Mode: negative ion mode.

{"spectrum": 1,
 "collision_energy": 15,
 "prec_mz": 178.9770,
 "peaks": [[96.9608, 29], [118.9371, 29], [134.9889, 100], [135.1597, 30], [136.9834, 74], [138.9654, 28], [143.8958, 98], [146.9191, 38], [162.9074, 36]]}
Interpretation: Reads as inorganic or metal-containing ion. This scan alone may not settle the call. (p = 0.77). Elutes at 0.1 min.

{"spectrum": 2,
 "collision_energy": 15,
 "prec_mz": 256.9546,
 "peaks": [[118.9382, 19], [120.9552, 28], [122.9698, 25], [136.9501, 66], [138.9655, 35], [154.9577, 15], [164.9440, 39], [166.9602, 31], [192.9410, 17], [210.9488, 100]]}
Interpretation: Ion formula probably C4H7N2O5P2S-. Elutes at 0.1 min.

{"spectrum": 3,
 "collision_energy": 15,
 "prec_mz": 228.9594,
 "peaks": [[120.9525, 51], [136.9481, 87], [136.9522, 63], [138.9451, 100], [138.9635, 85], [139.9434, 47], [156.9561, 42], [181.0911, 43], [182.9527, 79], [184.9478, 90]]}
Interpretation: No confident match or formula. Elutes at 0.1 min.

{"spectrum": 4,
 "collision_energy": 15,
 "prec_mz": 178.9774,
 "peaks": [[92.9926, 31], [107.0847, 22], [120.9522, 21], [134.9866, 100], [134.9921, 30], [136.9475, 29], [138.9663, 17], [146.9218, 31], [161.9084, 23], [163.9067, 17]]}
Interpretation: Reads as inorganic or metal-containing ion. This scan alone may not settle the call. (p = 0.78). Elutes at 0.2 min.

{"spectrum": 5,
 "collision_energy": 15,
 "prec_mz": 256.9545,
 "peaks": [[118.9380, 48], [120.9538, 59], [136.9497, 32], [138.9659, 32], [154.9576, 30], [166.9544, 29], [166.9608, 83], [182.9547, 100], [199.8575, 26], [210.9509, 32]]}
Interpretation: Mass differences fit CH2O2 to 210.9509, C2H2O3 to 182.9547. Elutes at 0.2 min.

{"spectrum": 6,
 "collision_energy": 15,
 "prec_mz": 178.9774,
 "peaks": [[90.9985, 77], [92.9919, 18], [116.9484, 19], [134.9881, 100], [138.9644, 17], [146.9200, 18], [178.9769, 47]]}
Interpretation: Reads as inorganic or metal-containing ion. This scan alone may not settle the call. (p = 0.78). Elutes at 0.2 min.

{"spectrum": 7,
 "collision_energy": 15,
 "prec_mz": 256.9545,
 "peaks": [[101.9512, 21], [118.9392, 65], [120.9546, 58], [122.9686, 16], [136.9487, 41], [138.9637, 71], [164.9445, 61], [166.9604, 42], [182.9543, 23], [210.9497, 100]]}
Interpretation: Ion formula probably C4H7N2O5P2S-. Elutes at 0.2 min.

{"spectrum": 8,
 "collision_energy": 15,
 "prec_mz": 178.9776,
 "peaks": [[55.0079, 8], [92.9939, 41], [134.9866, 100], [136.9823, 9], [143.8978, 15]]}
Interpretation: Reads as inorganic or metal-containing ion. This scan alone may not settle the call. (p = 0.78). Elutes at 0.3 min.

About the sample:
Mass spectrometer: Waters SYNAPT G2-S
